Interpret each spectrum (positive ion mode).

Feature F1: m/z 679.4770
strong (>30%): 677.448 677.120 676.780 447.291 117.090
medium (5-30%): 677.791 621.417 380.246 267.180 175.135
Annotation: No confident match or formula. Elutes at 580 s.

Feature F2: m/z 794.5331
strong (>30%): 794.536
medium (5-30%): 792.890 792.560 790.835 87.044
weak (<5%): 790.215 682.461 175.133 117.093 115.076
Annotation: Low-mass fragments fit 115.076 C6H11O2+, 87.044 C4H7O2+. Elutes at 576 s.

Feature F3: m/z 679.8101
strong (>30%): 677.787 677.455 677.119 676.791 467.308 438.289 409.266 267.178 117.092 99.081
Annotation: Low-mass fragments fit 99.081 C6H11O+. Elutes at 581 s.

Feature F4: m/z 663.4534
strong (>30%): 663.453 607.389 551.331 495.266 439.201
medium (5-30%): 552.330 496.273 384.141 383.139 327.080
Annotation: [M+H]+ of C42H63O4P, probably Tris(2,4-di-tert-butylphenyl)phosphate, CC(C)(C)c1ccc(OP(=O)(Oc2ccc(C(C)(C)C)cc2C(C)(C)C)Oc2ccc(C(C)(C)C)cc2C(C)(C)C)c(C(C)(C)C)c1. Class: Organic phosphoric acids and derivatives. Elutes at 601 s.
Ranked candidates for C42H63O4P [M+H]+: Tris(2,4-di-tert-butylphenyl)phosphate, CC(C)(C)c1ccc(OP(=O)(Oc2ccc(C(C)(C)C)cc2C(C)(C)C)Oc2ccc(C(C)(C)C)cc2C(C)(C)C)c(C(C)(C)C)c1, p=0.81 | something else, p=0.19
Peaks: 663.453: precursor | 607.389: C38H56O4P+ (loss of C4H8) | 495.266: C30H40O4P+ | 439.201: C26H32O4P+ | 383.139: C22H24O4P+

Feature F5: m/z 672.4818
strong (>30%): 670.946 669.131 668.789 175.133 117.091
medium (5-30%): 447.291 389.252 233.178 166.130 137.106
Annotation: Low-mass fragments fit 117.091 C6H13O2+. Elutes at 582 s.

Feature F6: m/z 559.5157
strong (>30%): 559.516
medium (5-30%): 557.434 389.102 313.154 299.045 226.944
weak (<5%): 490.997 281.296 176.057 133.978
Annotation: Best ion formula, uncertain: C34H68N2NaO2+. This ion alone may not settle the call. Elutes at 616 s.

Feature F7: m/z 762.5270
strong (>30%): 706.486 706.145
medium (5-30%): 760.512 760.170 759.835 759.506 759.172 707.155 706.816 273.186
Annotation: Best ion formula, uncertain: C40H77NO10P+. This scan alone may not settle the call. Much of the strong signal is not assigned to this ion. Elutes at 600 s.

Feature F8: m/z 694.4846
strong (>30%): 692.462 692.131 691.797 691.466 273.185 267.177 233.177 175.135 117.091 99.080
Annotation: Low-mass fragments fit 117.091 C6H13O2+. Elutes at 576 s.

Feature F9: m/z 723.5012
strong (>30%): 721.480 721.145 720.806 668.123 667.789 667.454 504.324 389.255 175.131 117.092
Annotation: No confident match or formula. Elutes at 571 s.

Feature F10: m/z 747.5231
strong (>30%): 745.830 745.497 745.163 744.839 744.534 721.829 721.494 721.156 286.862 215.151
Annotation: Not annotated. Elutes at 599 s.

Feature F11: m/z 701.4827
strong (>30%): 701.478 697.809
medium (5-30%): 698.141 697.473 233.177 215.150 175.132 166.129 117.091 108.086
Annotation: Low-mass fragments fit 117.091 C6H13O2+. Elutes at 573 s.

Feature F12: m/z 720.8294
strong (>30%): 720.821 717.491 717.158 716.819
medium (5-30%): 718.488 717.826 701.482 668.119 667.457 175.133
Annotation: No confident match or formula. Elutes at 583 s.

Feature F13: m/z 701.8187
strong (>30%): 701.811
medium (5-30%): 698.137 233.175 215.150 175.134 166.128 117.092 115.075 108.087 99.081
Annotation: Low-mass fragments fit 115.075 C6H11O2+. Elutes at 574 s.

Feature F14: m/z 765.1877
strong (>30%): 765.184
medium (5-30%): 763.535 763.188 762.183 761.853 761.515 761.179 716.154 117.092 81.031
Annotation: Best ion formula, uncertain: C32H38NaO20+. This scan alone may not settle the call. Elutes at 575 s.

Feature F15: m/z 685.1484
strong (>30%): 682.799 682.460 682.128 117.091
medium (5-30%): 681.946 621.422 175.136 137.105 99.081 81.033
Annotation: Low-mass fragments fit 117.091 C6H13O2+. Elutes at 582 s.

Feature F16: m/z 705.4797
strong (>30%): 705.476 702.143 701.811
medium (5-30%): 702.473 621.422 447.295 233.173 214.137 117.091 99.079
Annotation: Low-mass fragments fit 117.091 C6H13O2+. Elutes at 595 s.

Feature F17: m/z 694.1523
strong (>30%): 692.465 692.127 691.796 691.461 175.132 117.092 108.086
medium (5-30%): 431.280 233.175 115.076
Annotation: Low-mass fragments fit 115.076 C6H11O2+. Elutes at 574 s.

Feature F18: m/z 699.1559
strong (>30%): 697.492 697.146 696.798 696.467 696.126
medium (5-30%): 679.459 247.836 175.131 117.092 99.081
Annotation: Low-mass fragments fit 99.081 C6H11O+. Elutes at 593 s.

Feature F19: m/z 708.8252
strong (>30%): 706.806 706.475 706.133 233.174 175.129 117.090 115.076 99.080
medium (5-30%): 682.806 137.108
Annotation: Low-mass fragments fit 137.108 C8H13N2+, 99.080 C6H11O+. Elutes at 571 s.

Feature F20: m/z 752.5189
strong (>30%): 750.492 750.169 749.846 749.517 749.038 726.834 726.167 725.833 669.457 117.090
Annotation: Best ion formula, uncertain: C42H75NO8P+. This scan alone may not settle the call. Much of the strong signal is not assigned to this ion. Elutes at 620 s.

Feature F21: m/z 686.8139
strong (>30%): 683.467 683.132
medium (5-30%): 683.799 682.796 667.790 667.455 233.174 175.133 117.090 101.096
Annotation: Low-mass fragments fit 101.096 C6H13O+. Elutes at 577 s.

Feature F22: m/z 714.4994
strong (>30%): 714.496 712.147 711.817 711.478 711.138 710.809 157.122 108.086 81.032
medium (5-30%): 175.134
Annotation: Low-mass fragments fit 157.122 C9H17O2+. Elutes at 579 s.

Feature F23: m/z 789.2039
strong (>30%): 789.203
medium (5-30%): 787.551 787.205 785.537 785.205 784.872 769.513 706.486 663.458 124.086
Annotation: Low-mass fragments fit 124.086 C6H10N3+. Elutes at 606 s.

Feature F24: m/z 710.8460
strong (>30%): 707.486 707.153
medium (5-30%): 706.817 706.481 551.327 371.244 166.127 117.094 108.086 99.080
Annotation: Low-mass fragments fit 99.080 C6H11O+. Elutes at 613 s.

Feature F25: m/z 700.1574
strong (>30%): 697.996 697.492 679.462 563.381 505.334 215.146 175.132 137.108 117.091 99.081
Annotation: Low-mass fragments fit 137.108 C8H13N2+, 117.091 C6H13O2+. Elutes at 582 s.

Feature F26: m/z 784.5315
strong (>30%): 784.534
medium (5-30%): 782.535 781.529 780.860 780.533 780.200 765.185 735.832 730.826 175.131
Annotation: Unassigned. Elutes at 588 s.

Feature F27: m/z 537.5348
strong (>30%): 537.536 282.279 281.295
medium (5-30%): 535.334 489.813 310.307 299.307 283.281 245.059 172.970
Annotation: [M+H]+ of C34H68N2O2; a weak lead is N-[2-(hexadecanoylamino)ethyl]hexadecanamide, CCCCCCCCCCCCCCCC(=O)NCCNC(=O)CCCCCCCCCCCCCCC or something close to it. Class: Fatty Acyls. This scan alone may not settle the call. Elutes at 620 s.
Ranked candidates for C34H68N2O2 [M+H]+: N-[2-(hexadecanoylamino)ethyl]hexadecanamide, CCCCCCCCCCCCCCCC(=O)NCCNC(=O)CCCCCCCCCCCCCCC, p=0.59 | something else, p=0.41
Peaks: 537.536: precursor | 282.279: C18H36NO+ | 281.295: C18H37N2+

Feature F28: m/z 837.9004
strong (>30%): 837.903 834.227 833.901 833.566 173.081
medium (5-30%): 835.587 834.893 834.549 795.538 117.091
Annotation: Low-mass fragments fit 117.091 C6H13O2+. Elutes at 614 s.

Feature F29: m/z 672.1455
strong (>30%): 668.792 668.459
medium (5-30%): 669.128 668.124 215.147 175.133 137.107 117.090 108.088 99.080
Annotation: Low-mass fragments fit 137.107 C8H13N2+. Elutes at 582 s.

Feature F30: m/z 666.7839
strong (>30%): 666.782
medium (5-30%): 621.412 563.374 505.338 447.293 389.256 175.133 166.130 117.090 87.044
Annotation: Low-mass fragments fit 87.044 C4H7O2+. Elutes at 571 s.

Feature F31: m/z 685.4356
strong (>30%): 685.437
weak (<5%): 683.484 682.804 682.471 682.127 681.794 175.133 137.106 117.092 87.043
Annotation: Ion formula C42H63NaO4P+; adduct and structure open. This ion alone may not settle the call. Elutes at 601 s.
